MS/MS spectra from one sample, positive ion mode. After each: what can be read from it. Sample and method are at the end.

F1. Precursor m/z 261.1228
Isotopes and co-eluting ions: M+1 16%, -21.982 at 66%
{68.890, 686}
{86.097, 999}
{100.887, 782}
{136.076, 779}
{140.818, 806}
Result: Best ion formula, uncertain: C14H17N2O3+. Much of the strong signal is not assigned to this ion. Retention 18.5 min. Collision energy 50.

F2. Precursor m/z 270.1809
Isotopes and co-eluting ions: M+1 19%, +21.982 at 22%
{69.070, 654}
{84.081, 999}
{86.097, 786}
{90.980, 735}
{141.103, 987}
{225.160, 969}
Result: Ion formula C13H24N3O3+; adduct and structure open. Likely class: Carboxylic acids and derivatives. A better scan would help confirm this. Confidence 0.92. Retention 18.5 min. Collision energy 50.
Peak assignments: 69.070 = C5H9+; 84.081 = C5H10N+; 86.097 = C5H12N+; 141.103 = C7H13N2O+; 225.160 = C12H21N2O2+

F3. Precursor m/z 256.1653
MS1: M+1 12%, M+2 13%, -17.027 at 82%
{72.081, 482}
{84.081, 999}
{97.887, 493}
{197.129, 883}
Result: Best ion formula, uncertain: C12H22N3O3+. Confidence 0.61. Retention 18.5 min. Collision energy 50.
Peak assignments: 72.081 = C4H10N+; 84.081 = C5H10N+

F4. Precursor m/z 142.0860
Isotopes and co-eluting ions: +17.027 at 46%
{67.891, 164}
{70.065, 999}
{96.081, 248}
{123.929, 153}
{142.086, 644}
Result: Ion C7H12NO2+, likely [M+H]+ of C7H11NO2; structure open. Confidence 0.80. Retention 18.5 min. Collision energy 50.
Peak assignments: 70.065 = C4H8N+; 96.081 = C6H10N+; 142.086 = precursor

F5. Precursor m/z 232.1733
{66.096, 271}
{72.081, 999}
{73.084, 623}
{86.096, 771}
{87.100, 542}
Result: [M+H]+ of C11H22N2O3; a weak lead is ValylIsoleucine, CCC(C)C(NC(=O)C(N)C(C)C)C(=O)O or something close to it. Likely class: Carboxylic acids and derivatives. The selected precursor is its M+1 isotope peak. Confidence 0.51. Retention 18.5 min. Collision energy 50.

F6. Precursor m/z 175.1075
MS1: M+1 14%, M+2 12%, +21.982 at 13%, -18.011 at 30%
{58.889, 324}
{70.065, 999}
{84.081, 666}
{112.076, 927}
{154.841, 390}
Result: Ion C7H15N2O3+, likely [M+H]+ of C7H14N2O3; structure open. Likely class: Carboxylic acids and derivatives. Confidence 0.88. Retention 18.5 min. Collision energy 50.
Possible structures for C7H14N2O3 [M+H]+ (probability): N-epsilon-Formyl-L-lysine, NC(CCCCNC=O)C(=O)O 0.12; 2,5-diamino-6-oxoheptanoic acid, CC(=O)C(N)CCC(N)C(=O)O 0.04; none of these 0.84
Peak assignments: 70.065 = C4H8N+; 84.081 = C5H10N+; 112.076 = C6H10NO+

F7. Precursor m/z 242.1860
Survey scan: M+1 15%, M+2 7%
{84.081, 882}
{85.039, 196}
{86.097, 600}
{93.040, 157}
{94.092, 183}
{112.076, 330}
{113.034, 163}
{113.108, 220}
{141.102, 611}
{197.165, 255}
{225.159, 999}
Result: Ion C12H24N3O2+, likely [M+H]+ of C12H23N3O2; structure open. Confidence 0.72. Retention 18.5 min. Collision energy 50.
Possible structures for C12H23N3O2 [M+H]+ (probability): 3-(4-aminobutyl)-6-(2-methylpropyl)piperazine-2,5-dione, CC(C)CC1NC(=O)C(CCCCN)NC1=O 0.29; 3-(4-aminobutyl)-6-[(2S)-butan-2-yl]piperazine-2,5-dione, CCC(C)C1NC(=O)C(CCCCN)NC1=O (in silico) 0.10; none of these 0.61
Peak assignments: 84.081 = C5H10N+; 85.039 = C3H5N2O+; 86.097 = C5H12N+; 112.076 = C6H10NO+; 113.034 = C4H5N2O2+; 113.108 = C6H13N2+; 141.102 = C7H13N2O+; 197.165 = C11H21N2O+; 225.159 = C12H21N2O2+

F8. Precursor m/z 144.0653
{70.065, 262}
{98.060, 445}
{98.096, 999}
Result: Ion C6H10NO3+, likely [M+H]+ of C6H9NO3; structure open. Much of the strong signal is not assigned to this ion. The spectrum may be mixed. Retention 18.5 min. Collision energy 50.

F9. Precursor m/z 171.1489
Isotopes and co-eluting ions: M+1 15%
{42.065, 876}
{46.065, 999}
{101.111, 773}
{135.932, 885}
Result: Ion C9H19N2O+, likely [M+H]+ of C9H18N2O; structure open. Much of the strong signal is not assigned to this ion. Retention 18.5 min. Collision energy 50.

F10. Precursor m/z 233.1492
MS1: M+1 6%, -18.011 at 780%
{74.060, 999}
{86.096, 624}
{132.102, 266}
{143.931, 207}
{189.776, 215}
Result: Ion C10H21N2O4+, likely [M+H]+ of C10H20N2O4; structure open. Likely class: Carboxylic acids and derivatives. Confidence 0.84. Retention 18.5 min. Collision energy 50.
Possible structures for C10H20N2O4 [M+H]+ (probability): Threonylleucine, CC(C)CC(NC(=O)C(N)C(C)O)C(=O)O 0.08; 2-[(3-amino-2-hydroxybutanoyl)amino]-4-methylpentanoic acid, CC(C)CC(NC(=O)C(O)C(C)N)C(=O)O 0.04; none of these 0.88
Peak assignments: 74.060 = C3H8NO+; 86.096 = C5H12N+; 132.102 = C6H14NO2+

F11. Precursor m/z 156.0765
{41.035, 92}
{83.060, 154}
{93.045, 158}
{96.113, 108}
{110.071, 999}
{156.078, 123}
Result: Ion C6H10N3O2+, likely [M+H]+ of C6H9N3O2; structure open. Confidence 0.85. Retention 18.5 min. Collision energy 50.
Possible structures for C6H9N3O2 [M+H]+ (probability): histidine, NC(Cc1c[nH]cn1)C(=O)O 0.40; none of these 0.60
Peak assignments: 83.060 = C4H7N2+; 93.045 = C5H5N2+; 110.071 = C5H8N3+; 156.078 = precursor

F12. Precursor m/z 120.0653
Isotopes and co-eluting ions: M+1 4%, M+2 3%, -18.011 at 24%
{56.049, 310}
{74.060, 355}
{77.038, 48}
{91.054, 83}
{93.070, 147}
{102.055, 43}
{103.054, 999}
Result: Ion formula C4H10NO3+; adduct and structure open. Retention 18.5 min. Collision energy 50.

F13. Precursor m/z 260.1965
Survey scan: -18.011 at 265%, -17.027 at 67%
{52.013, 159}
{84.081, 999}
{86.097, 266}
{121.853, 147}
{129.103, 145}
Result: Ion C12H26N3O3+, likely [M+H]+ of C12H25N3O3; structure open. Likely class: Carboxylic acids and derivatives. Confidence 0.91. Retention 18.5 min. Collision energy 50.
Possible structures for C12H25N3O3 [M+H]+ (probability): H-Lys-Leu-OH, CC(C)CC(NC(=O)C(N)CCCCN)C(=O)O 0.30; none of these 0.70
Peak assignments: 84.081 = C5H10N+; 86.097 = C5H12N+; 129.103 = C6H13N2O+

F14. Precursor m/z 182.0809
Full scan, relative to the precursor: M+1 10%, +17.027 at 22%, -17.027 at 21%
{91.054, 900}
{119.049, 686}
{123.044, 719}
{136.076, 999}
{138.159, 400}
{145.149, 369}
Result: Likely Tyrosine, NC(Cc1ccc(O)cc1)C(=O)O (C9H11NO3, [M+H]+). Likely class: Carboxylic acids and derivatives. Confidence 0.89. Retention 18.5 min. Collision energy 50.
Possible structures for C9H11NO3 [M+H]+ (probability): Tyrosine, NC(Cc1ccc(O)cc1)C(=O)O 0.89; none of these 0.11
Peak assignments: 91.054 = C7H7+ benzyl/tropylium; 119.049 = C8H7O+; 123.044 = C7H7O2+; 136.076 = C8H10NO+ tyrosine immonium

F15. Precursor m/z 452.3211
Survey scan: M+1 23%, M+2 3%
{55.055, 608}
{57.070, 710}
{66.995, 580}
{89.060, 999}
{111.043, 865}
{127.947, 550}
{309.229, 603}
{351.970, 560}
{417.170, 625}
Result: Best ion formula, uncertain: C22H46NO8+. Confidence 0.69. Retention 18.5 min. Collision energy 50.
Possible structures for C22H42O8 [M+NH4]+ (probability): CCCCCCCCCCCC(=O)OCC(O)C1OCC(OCCO)C1OCCO 0.49; Bis[2-(2-butoxyethoxy)ethyl] hexandioate, CCCCOCCOCCOC(=O)CCCCC(=O)OCCOCCOCCCC 0.04; none of these 0.47
Peak assignments: 55.055 = C4H7+; 57.070 = C4H9+; 89.060 = C4H9O2+; 111.043 = C6H7O2+

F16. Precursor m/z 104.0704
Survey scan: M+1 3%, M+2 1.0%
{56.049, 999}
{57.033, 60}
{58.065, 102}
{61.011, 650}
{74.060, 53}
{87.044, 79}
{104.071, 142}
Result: Ion C4H10NO2+, likely [M+H]+ of C4H9NO2; structure open. Confidence 0.86. Retention 18.5 min. Collision energy 50.
Possible structures for C4H9NO2 [M+H]+ (probability): (3-aminooxetan-3-yl)methanol, NC1(CO)COC1 0.11; none of these 0.89
Peak assignments: 56.049 = C3H6N+; 57.033 = C3H5O+; 58.065 = C3H8N+; 74.060 = C3H8NO+; 87.044 = C4H7O2+; 104.071 = precursor

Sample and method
Organism: Escherichia coli
Instrument: Thermo Orbitrap Exploris 240
Material: culture supernatant
Strain: clinical isolate
Treatment: untreated growth control
Time: 4 h
Project: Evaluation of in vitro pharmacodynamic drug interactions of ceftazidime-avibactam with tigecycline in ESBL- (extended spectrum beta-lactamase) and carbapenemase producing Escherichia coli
